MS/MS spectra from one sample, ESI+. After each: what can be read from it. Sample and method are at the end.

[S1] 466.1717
69.034 (rel. 96) C4H5O+
73.027 (rel. 65) C3H5O2+
85.028 (rel. 369) C4H5O2+
97.028 (rel. 203) C5H5O2+
99.042 (rel. 103)
103.039 (rel. 405) C4H7O3+
109.025 (rel. 63)
115.038 (rel. 66) C5H7O3+
127.039 (rel. 999) C6H7O3+
144.080 (rel. 60)
145.049 (rel. 368) C6H9O4+
156.081 (rel. 72) C11H10N+
159.064 (rel. 66)
160.075 (rel. 670) C10H10NO+
163.060 (rel. 151) C6H11O5+
187.060 (rel. 167) C8H11O5+
202.085 (rel. 66) C12H12NO2+
217.158 (rel. 59) C15H21O+
222.090 (rel. 58) C15H12NO+
271.081 (rel. 108) C12H15O7+
301.128 (rel. 62) C14H21O7+
365.145 (rel. 63)
Identity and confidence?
Tentative composition C22H28NO10+. RT = 1.4 min

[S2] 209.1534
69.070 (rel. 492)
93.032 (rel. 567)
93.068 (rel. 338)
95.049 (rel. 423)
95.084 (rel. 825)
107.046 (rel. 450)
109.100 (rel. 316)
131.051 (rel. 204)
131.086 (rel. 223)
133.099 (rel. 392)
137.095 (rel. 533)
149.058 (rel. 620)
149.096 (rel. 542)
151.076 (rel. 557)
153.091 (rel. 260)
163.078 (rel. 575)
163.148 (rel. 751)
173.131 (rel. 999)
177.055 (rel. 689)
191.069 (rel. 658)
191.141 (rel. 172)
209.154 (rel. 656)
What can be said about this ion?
The ion is C13H21O2+. RT = 1.4 min

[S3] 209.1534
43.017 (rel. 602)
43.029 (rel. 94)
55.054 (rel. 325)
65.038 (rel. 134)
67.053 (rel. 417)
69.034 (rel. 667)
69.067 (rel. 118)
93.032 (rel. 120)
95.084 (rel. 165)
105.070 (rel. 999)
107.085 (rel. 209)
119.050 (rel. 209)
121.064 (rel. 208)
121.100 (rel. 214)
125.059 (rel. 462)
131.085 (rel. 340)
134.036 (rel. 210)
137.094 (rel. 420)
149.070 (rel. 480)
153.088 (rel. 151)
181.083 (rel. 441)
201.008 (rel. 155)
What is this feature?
The ion is C13H21O2+. RT = 1.4 min

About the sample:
Sample origin: Thapsia garganica
Preparation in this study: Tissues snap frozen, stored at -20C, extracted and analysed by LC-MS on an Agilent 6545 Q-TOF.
Project: Thapsia Chemical Defense
